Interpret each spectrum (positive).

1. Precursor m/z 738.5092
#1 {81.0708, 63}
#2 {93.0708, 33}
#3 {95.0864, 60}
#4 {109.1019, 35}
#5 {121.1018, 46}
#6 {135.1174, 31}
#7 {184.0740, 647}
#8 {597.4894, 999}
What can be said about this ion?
Ion formula C41H73NO8P+; adduct and structure open. It comes off at 7.9 min. Energy setting: 25.

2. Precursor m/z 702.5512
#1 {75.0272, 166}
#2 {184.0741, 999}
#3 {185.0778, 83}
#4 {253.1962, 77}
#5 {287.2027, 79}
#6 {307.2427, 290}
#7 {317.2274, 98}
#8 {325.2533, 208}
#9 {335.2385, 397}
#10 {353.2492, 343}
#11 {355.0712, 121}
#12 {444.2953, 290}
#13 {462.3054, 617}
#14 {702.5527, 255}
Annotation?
Ranked ion formulas (unconfirmed): C37H77NNaO9+ (score 0.08, explains 92%). It comes off at 8.1 min. Energy setting: 25.

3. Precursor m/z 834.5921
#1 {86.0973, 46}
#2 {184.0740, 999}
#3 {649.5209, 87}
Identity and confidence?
Tentatively the lipid PC 36:2;O3 (C44H84NO11P, [M+H]+). Estimated probability 0.51. It comes off at 8.1 min. Energy setting: 25.
Fragment ions: 649.5209: C36H74O7P+; 184.0740: C5H15NO4P+; 86.0973: C5H12N+

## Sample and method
Acquired on: Thermo Q Exactive Plus Orbitrap
Sample metadata: run type: pooled QC; method: positive mode, reversed phase C18; material: Liver; chromatography: Reversed phase; ACQUITY UPLC CSH C18 (100 x 2.1mm,1.7um)
Dataset: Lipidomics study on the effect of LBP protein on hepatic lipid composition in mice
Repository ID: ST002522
